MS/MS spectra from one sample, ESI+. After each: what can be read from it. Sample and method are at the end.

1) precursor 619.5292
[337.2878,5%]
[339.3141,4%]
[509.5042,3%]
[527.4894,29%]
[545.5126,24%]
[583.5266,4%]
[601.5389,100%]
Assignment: Ion formula probably C39H71O5+. This ion alone may not settle the call. Much of the strong signal is not assigned to this ion. RT 1353 s.

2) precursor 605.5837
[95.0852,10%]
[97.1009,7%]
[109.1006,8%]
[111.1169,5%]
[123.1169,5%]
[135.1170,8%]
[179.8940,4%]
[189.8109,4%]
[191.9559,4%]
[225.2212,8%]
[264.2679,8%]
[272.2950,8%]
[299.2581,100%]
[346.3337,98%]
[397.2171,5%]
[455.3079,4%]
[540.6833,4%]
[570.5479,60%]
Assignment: Likely inorganic or metal-containing ion. A better scan would help confirm this. RT 1360 s.

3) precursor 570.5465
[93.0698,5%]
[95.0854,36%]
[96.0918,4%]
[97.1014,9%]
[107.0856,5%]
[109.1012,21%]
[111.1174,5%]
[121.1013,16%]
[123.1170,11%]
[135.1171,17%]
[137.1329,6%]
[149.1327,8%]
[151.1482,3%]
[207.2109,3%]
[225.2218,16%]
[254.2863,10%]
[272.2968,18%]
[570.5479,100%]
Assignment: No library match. Formula: undetermined. Small ions: 151.1482 C11H19+, 149.1327 C11H17+, 137.1329 C10H17+, 135.1171 C10H15+, 123.1170 C9H15+, 121.1013 C9H13+, 111.1174 C8H15+, 109.1012 C8H13+, 107.0856 C8H11+, 97.1014 C7H13+, 95.0854 C7H11+, 93.0698 C7H9+. RT 1362 s.

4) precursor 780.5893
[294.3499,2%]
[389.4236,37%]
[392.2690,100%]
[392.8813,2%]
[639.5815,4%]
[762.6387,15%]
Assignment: Ion formula probably C45H83NO7P+. A better scan would help confirm this. RT 1365 s.
Fragment ions: 639.5815 = C40H80O3P+

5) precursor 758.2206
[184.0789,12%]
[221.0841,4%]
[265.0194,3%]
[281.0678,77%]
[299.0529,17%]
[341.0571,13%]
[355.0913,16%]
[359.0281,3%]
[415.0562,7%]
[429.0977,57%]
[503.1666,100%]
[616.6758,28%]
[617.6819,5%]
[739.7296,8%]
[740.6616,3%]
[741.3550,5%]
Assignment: Likely siloxane background ion. A better scan would help confirm this. RT 1368 s.

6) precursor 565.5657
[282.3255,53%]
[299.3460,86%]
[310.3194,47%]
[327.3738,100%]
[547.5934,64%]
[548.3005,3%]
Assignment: Composition C36H73N2O2+; not identified further. A better scan would help confirm this. Much of the strong signal is not assigned to this ion. RT 1370 s.

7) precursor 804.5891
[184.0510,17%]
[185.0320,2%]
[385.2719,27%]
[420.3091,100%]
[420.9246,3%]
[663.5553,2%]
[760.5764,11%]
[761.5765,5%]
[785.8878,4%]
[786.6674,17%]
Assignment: Ion formula probably C47H83NO7P+. RT 1370 s.

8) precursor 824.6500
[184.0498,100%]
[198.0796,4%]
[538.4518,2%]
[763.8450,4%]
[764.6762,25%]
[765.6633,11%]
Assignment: Ion formula probably C48H91NO7P+. A better scan would help confirm this. RT 1375 s.

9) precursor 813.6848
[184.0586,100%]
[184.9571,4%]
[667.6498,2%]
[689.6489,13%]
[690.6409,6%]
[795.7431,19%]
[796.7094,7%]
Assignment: Ion formula probably C47H94N2O6P+. A better scan would help confirm this. RT 1375 s.

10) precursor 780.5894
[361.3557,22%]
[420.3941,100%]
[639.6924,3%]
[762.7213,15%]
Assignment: Composition C45H83NO7P+; not identified further. A better scan would help confirm this. RT 1383 s.

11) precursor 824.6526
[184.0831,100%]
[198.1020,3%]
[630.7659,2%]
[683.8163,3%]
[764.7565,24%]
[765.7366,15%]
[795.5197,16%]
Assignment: Ion formula probably C48H91NO7P+. RT 1385 s.

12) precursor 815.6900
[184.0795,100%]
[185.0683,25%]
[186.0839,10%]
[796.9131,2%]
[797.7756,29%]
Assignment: Ion formula probably C47H94N2O6P+. The selected precursor is its M+2 isotope peak. RT 1394 s.

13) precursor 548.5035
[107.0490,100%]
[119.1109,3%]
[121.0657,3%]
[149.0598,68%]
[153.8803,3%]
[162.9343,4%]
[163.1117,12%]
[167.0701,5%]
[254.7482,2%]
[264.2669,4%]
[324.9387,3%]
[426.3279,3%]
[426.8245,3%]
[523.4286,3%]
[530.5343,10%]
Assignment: [M+NH4]+ of C35H62O3; probably Irganox 1076, CCCCCCCCCCCCCCCCCCOC(=O)CCc1cc(C(C)(C)C)c(O)c(C(C)(C)C)c1 or a near isomer. Class: Fatty Acyls. RT 1405 s.
Chance of each structure for C35H62O3 [M+NH4]+: Irganox 1076, CCCCCCCCCCCCCCCCCCOC(=O)CCc1cc(C(C)(C)C)c(O)c(C(C)(C)C)c1, p=0.39 | docosyl 3-(3-tert-butyl-4-hydroxyphenyl)propanoate, CCCCCCCCCCCCCCCCCCCCCCOC(=O)CCc1ccc(O)c(C(C)(C)C)c1, p=0.13 | hexacosyl 3-(4-hydroxyphenyl)propanoate, CCCCCCCCCCCCCCCCCCCCCCCCCCOC(=O)CCc1ccc(O)cc1, p=0.07 | CCCCCCCCCCCCCCC(CCC)OC(=O)CCc1cc(C(C)(C)C)c(O)c(C(C)(C)C)c1, p=0.04 | CCCCCCCCCCCC(CCCCCC)OC(=O)CCc1cc(C(C)(C)C)c(O)c(C(C)(C)C)c1, p=0.04 | not listed, p=0.33
Fragment ions: 107.0490 = C7H7O+ | 149.0598 = C9H9O2+ | 163.1117 = C11H15O+ | 167.0701 = C9H11O3+

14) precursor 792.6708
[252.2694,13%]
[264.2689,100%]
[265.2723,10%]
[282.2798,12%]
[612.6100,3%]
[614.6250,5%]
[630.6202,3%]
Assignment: Likely the lipid HexCer 42:2;O2 (C48H91NO8, [M+H-H2O]+). RT 1407 s.
Fragment ions: 252.2694 = C17H34N+ | 264.2689 = C18H34N+ | 282.2798 = C18H36NO+ | 614.6250 = C42H80NO+

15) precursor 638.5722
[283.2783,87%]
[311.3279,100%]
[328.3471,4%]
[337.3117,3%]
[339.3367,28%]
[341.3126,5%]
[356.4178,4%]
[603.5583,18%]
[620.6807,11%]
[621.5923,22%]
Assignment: Ion formula probably C39H76NO5+. A better scan would help confirm this. RT 1410 s.

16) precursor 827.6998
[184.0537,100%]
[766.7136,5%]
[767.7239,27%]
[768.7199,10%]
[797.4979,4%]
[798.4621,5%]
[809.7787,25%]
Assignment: Ion formula probably C48H96N2O6P+. A better scan would help confirm this. RT 1423 s.

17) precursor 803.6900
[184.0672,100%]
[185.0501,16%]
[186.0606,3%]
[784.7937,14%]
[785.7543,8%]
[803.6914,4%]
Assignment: Ion formula probably C46H94N2O6P+. The selected precursor is its M+2 isotope peak. RT 1431 s.

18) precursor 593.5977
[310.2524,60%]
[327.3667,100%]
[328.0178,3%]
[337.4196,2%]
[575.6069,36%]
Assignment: Ion formula probably C38H77N2O2+. A better scan would help confirm this. Much of the strong signal is not assigned to this ion. RT 1434 s.

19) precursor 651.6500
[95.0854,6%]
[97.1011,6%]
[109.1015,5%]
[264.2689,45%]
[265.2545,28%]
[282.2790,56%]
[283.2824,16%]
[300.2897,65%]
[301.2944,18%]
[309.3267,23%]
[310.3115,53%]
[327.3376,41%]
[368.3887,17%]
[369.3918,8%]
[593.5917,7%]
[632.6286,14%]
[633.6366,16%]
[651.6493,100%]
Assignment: Likely inorganic or metal-containing ion. A better scan would help confirm this. RT 1437 s.

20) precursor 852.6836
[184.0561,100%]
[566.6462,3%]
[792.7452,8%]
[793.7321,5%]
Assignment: Ion formula probably C50H95NO7P+. A better scan would help confirm this. RT 1442 s.

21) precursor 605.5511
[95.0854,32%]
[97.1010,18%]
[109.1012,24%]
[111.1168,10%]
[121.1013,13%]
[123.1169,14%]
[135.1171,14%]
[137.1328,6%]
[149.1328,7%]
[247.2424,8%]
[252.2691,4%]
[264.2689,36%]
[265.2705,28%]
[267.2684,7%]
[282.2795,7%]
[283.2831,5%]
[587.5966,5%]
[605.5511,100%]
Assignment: Ion formula probably C39H73O4+. A better scan would help confirm this. RT 1459 s.
Fragment ions: 95.0854 = C7H11+ | 97.1010 = C7H13+ | 109.1012 = C8H13+ | 111.1168 = C8H15+ | 121.1013 = C9H13+ | 123.1169 = C9H15+ | 135.1171 = C10H15+ | 137.1328 = C10H17+ | 149.1328 = C11H17+ | 247.2424 = C18H31+ | 267.2684 = C18H35O+ | 605.5511 = precursor

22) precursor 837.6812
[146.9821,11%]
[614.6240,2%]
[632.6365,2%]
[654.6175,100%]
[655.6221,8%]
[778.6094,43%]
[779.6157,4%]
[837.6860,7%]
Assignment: Likely the lipid SM 42:1;O2 (C47H95N2O6P, [M+Na]+). RT 1462 s.
Fragment ions: 146.9821 = C2H5NaO4P+ | 778.6094 = C44H86NNaO6P+ | 837.6860 = precursor

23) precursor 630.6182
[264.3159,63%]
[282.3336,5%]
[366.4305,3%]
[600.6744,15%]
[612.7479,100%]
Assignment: Composition C42H80NO2+; not identified further. A better scan would help confirm this. Much of the strong signal is not assigned to this ion. RT 1465 s.

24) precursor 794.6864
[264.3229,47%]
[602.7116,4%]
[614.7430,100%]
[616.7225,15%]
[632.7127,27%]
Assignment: Composition C48H92NO7+; not identified further. A better scan would help confirm this. Much of the strong signal is not assigned to this ion. RT 1465 s.

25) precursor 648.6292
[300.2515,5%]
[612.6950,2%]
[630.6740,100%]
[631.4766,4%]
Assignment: Composition C42H82NO3+; not identified further. A better scan would help confirm this. Much of the strong signal is not assigned to this ion. RT 1467 s.

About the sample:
Organism: Homo sapiens
Instrument: LTQ Velos ETD
Preparation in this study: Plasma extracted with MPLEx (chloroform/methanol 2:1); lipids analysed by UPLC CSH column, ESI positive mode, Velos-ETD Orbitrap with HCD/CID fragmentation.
Material: blood plasma
Method: LC-MS/MS lipidomics, positive mode
Project: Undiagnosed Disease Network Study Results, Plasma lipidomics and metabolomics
